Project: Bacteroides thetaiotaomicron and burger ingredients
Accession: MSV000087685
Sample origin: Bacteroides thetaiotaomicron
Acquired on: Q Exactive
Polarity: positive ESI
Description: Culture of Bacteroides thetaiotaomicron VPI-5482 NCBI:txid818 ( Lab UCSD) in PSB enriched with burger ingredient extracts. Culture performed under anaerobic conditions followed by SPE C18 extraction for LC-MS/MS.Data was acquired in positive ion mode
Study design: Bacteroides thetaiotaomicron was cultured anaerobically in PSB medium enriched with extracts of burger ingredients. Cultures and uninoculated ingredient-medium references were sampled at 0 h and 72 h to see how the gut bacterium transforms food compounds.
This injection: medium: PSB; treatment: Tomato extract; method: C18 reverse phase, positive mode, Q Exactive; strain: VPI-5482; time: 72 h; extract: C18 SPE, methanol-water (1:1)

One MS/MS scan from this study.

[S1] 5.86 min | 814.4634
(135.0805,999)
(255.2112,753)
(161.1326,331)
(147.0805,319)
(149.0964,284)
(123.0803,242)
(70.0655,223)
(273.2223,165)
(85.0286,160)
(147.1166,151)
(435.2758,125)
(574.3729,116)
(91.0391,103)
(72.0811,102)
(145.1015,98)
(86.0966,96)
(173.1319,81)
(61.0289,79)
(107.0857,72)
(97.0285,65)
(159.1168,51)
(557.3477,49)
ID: Small ions: 161.1326 C12H17+, 159.1168 C12H15+, 149.0964 C10H13O+, 147.1166 C11H15+, 145.1015 C11H13+, 135.0805 C9H11O+, 123.0803 C8H11O+, 107.0857 C8H11+, 97.0285 C5H5O2+, 91.0391 C3H7O3+, 86.0966 C5H12N+, 85.0286 C4H5O2+, 72.0811 C4H10N+, 70.0655 C4H8N+, 61.0289 C2H5O2+. Often a marker: 70.0655 (proline immonium); isomers are possible.
